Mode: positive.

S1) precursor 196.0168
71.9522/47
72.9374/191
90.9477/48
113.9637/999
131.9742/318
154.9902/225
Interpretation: Likely inorganic or metal-containing ion. Eluted at 5.4 min.

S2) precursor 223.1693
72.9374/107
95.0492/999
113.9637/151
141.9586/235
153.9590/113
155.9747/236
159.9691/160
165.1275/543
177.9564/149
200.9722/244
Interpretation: Likely formula C14H22O2 ([M+H]+, ion C14H23O2+). Eluted at 5.3 min.
Possible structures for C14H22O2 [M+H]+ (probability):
  CCCCCCc1ccc(CCC(C)=O)o1 (in silico) (0.12)
  7,11-dimethyldodeca-6,10-diene-2,5-dione, CC(=O)CCC(=O)C=C(C)CCC=C(C)C (0.04)
  something else (0.84)
Peaks:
  165.1275 C11H17O+ (C3H6O lost)
  95.0492 C6H7O+

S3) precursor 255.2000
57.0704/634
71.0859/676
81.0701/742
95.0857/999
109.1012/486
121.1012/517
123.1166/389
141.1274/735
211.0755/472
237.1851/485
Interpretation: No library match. No formula scored well. Eluted at 5.4 min.

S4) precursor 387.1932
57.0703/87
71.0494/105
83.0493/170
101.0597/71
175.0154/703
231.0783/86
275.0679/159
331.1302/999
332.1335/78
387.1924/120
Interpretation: Tentative composition C21H27N2O5+. Eluted at 5.5 min.
Peaks:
  387.1924 precursor
  331.1302 C17H19N2O5+ (C4H8 lost)
  101.0597 C5H9O2+
  83.0493 C5H7O+
  71.0494 C4H7O+
  57.0703 C4H9+

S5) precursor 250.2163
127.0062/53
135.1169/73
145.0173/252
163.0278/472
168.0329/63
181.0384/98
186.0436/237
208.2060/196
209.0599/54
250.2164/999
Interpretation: The ion is C16H28NO+. Another ion of the same compound would help confirm this. Eluted at 5.4 min.

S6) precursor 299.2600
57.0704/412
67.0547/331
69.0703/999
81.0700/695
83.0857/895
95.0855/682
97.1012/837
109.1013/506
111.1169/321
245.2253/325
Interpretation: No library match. No formula scored well. Fragments with one fitting formula: 111.1169 C8H15+, 109.1013 C8H13+, 97.1012 C7H13+, 95.0855 C7H11+, 83.0857 C6H11+, 81.0700 C6H9+, 69.0703 C5H9+, 67.0547 C5H7+, 57.0704 C4H9+. Eluted at 5.3 min.

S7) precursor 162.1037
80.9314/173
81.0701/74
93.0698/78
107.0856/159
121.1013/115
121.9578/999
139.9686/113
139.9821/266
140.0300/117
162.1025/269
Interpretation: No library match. No formula scored well. Fragments with one fitting formula: 121.1013 C9H13+, 107.0856 C8H11+, 93.0698 C7H9+, 81.0701 C6H9+. Eluted at 5.4 min.

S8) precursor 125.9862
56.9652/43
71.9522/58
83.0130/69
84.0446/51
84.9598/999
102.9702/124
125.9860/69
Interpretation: Reads as calcium adduct ion (CaC3H4NO2+). Eluted at 5.3 min.

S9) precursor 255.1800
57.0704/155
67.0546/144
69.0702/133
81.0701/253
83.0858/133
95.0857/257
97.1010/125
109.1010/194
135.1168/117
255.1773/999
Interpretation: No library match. No formula scored well. Fragments with one fitting formula: 69.0702 C5H9+, 67.0546 C5H7+, 57.0704 C4H9+. Eluted at 5.5 min.

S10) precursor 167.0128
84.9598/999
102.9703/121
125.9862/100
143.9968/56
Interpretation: Likely inorganic or metal-containing ion. Eluted at 5.3 min.

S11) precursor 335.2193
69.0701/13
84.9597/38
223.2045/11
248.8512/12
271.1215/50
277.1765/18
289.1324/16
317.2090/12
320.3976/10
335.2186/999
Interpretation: The ion is C18H32NaO4+. Another ion of the same compound would help confirm this. Eluted at 5.3 min.

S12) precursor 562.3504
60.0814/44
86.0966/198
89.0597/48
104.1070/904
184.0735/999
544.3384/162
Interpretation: Likely the lipid PC 20:2 (C28H52NO8P, [M+H]+). Eluted at 5.4 min.
Peaks:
  544.3384 C28H51NO7P+ (H2O lost)
  184.0735 C5H15NO4P+
  104.1070 C5H14NO+
  86.0966 C5H12N+
  60.0814 C3H10N+

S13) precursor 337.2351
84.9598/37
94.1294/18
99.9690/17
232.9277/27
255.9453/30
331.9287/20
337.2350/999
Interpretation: Tentative composition C18H34NaO4+. This scan alone may not settle the call. Eluted at 5.3 min.

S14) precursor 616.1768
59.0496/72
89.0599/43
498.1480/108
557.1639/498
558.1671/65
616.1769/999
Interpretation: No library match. No formula scored well. Fragments with one fitting formula: 89.0599 C4H9O2+, 59.0496 C3H7O+. Eluted at 5.5 min.

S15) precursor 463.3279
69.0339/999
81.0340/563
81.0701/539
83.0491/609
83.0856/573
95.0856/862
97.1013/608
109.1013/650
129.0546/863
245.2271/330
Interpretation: Likely formula C24H46O8 ([M+H]+, ion C24H47O8+). Likely class: Fatty Acyls. Eluted at 5.3 min.
Possible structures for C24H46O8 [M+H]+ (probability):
  CCCCCCCCC1OC1CCCCCCCC(=O)OCC(O)C(O)C(O)C(O)CO (0.09)
  CCCCCCCCC(O)C(O)CCCCCCCC(=O)OCC(O)C1OCC(O)C1O (in silico) (0.07)
  something else (0.84)
Peaks:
  245.2271 C18H29+
  129.0546 C6H9O3+
  109.1013 C8H13+
  97.1013 C7H13+
  95.0856 C7H11+
  83.0856 C6H11+
  83.0491 C5H7O+
  81.0701 C6H9+
  81.0340 C5H5O+
  69.0339 C4H5O+

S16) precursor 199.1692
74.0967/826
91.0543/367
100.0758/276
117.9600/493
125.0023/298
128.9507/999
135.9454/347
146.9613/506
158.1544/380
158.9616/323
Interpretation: Likely formula C12H22O2 ([M+H]+, ion C12H23O2+). Much of the strong signal is not assigned to this ion. Eluted at 5.2 min.

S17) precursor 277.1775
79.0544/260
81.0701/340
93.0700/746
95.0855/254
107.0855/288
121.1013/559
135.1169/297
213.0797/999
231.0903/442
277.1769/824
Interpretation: Tentative composition C15H26NaO3+. Eluted at 5.2 min.
Peaks:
  277.1769 precursor
  135.1169 C10H15+
  121.1013 C9H13+
  107.0855 C8H11+
  95.0855 C7H11+
  93.0700 C7H9+
  81.0701 C6H9+
  79.0544 C6H7+

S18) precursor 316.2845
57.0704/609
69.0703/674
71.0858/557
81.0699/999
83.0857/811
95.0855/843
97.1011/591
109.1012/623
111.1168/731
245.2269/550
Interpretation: Likely formula C18H34O3 ([M+NH4]+, ion C18H38NO3+). Eluted at 5.4 min.
Possible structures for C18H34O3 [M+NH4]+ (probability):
  FA 18:1+1O, CCCCCCCCC1OC1CCCCCCCC(=O)O (0.30)
  10-Oxooctadecanoic acid, CCCCCCCCC(=O)CCCCCCCCC(=O)O (0.09)
  something else (0.61)
Peaks:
  245.2269 C18H29+ (H9NO3 lost)
  111.1168 C8H15+
  109.1012 C8H13+
  97.1011 C7H13+
  95.0855 C7H11+
  83.0857 C6H11+
  81.0699 C6H9+
  71.0858 C5H11+
  69.0703 C5H9+
  57.0704 C4H9+

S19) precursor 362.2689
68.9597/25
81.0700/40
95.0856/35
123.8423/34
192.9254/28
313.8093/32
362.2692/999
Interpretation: The ion is C22H36NO3+. Eluted at 5.4 min.

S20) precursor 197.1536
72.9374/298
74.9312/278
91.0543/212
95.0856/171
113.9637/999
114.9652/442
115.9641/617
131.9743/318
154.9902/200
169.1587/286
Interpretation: Tentative composition C12H21O2+. Much of the strong signal is not assigned to this ion. Eluted at 5.3 min.

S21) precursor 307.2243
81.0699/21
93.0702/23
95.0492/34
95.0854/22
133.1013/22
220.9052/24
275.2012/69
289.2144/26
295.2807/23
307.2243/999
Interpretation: Tentative composition C17H32NaO3+. This scan alone may not settle the call. Eluted at 5.5 min.
Peaks:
  307.2243 precursor
  289.2144 C17H30NaO2+ (H2O lost)
  133.1013 C10H13+
  95.0854 C7H11+
  95.0492 C6H7O+
  93.0702 C7H9+
  81.0699 C6H9+

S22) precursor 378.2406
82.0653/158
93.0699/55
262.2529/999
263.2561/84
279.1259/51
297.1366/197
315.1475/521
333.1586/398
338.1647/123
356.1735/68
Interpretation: Tentative composition C18H37NO5P+. Much of the strong signal is not assigned to this ion. Eluted at 5.2 min.

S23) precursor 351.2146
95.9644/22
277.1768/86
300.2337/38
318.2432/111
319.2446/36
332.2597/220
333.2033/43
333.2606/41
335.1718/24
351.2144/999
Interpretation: Tentative composition C18H32NaO5+. This scan alone may not settle the call. Eluted at 5.2 min.

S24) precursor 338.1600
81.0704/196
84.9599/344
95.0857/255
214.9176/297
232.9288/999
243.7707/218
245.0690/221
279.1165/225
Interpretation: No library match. No formula scored well. Fragments with one fitting formula: 95.0857 C7H11+, 81.0704 C6H9+. Eluted at 5.3 min.

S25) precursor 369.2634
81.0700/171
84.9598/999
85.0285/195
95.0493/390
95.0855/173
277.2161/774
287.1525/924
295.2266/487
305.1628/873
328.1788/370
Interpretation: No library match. No formula scored well. Fragments with one fitting formula: 95.0855 C7H11+, 95.0493 C6H7O+, 85.0285 C4H5O2+, 81.0700 C6H9+. Eluted at 5.4 min.

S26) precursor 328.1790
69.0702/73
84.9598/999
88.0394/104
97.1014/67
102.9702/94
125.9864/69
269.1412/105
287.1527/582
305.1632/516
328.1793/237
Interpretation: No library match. No formula scored well. Fragments with one fitting formula: 97.1014 C7H13+, 88.0394 C3H6NO2+, 69.0702 C5H9+. Eluted at 5.4 min.

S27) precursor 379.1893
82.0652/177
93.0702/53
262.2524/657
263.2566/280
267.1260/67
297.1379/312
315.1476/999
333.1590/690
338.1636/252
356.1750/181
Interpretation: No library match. No formula scored well. Fragments with one fitting formula: 93.0702 C7H9+, 82.0652 C5H8N+. Eluted at 5.3 min.

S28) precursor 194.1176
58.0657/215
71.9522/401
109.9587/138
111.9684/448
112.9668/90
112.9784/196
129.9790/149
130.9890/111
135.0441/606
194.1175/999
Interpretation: Likely formula C11H16NO2 ([M]+, ion C11H16NO2+). Eluted at 5.4 min.

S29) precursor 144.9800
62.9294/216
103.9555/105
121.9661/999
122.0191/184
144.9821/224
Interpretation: Likely inorganic or metal-containing ion. Eluted at 5.4 min.

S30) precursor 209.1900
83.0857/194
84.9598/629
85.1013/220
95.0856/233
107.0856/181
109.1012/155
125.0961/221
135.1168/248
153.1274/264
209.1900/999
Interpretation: The ion is C14H25O+. Eluted at 5.3 min.
Possible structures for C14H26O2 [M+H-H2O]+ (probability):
  2,4,7,9-Tetramethyl-5-decyne-4,7-diol, CC(C)CC(C)(O)C#CC(C)(O)CC(C)C (0.30)
  something else (0.70)
Peaks:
  209.1900 precursor
  153.1274 C10H17O+ (C4H8 lost)
  135.1168 C10H15+ (C4H10O lost)
  125.0961 C8H13O+ (C6H12 lost)
  109.1012 C8H13+
  107.0856 C8H11+
  95.0856 C7H11+
  85.1013 C6H13+
  83.0857 C6H11+

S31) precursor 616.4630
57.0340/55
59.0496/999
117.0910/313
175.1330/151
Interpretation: Likely PPG (10), CC(O)COC(C)COC(C)COC(C)COC(C)COC(C)COC(C)COC(C)COC(C)COC(C)CO (C30H62O11, [M+NH4]+). Likely class: Organooxygen compounds. Eluted at 5.3 min.
Possible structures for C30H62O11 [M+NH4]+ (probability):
  PPG (10), CC(O)COC(C)COC(C)COC(C)COC(C)COC(C)COC(C)COC(C)COC(C)COC(C)CO (0.81)
  CC(O)COC(C)COC(C)COC(C)COC(C)COCC(C)OCC(C)OCC(C)OCC(C)OCC(C)O (0.06)
  something else (0.13)
Peaks:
  175.1330 C9H19O3+
  117.0910 C6H13O2+
  59.0496 C3H7O+
  57.0340 C3H5O+

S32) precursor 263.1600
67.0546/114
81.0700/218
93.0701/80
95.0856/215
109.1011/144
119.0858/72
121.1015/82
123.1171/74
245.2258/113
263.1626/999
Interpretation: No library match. No formula scored well. Fragments with one fitting formula: 109.1011 C8H13+, 95.0856 C7H11+, 93.0701 C7H9+, 81.0700 C6H9+, 67.0546 C5H7+. Eluted at 5.3 min.

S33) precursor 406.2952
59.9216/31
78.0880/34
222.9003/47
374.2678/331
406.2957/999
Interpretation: Tentative composition C24H40NO4+. Likely class: Prenol lipids. Eluted at 5.3 min.
Possible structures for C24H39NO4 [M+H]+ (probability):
  COC1(C)CCCC2(C)CC3OC(=O)C(CNCCC4=CCCCC4)C3CC21O (0.11)
  CCN1CC2(C)CCC(OCOC)C34C5CC6CCC(OC)(C(CC23)C14)C5C6O (0.03)
  something else (0.86)
Peaks:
  406.2957 precursor
  374.2678 C23H36NO3+ (CH4O lost)

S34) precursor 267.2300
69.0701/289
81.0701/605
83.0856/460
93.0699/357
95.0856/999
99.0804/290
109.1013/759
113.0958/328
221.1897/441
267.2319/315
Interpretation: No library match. No formula scored well. Fragments with one fitting formula: 113.0958 C7H13O+, 109.1013 C8H13+, 99.0804 C6H11O+, 95.0856 C7H11+, 93.0699 C7H9+, 83.0856 C6H11+. Eluted at 5.5 min.

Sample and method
Organism or sample type: Mus musculus
Mass spectrometer: Q Exactive
Health: healthy
Extract: methanol-water (4:1)
Material: serum
Strain: C57BL/6N
Method: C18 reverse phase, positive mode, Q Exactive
Treatment: control (no sleep deprivation)
Project: ONR Primary - plasma
MassIVE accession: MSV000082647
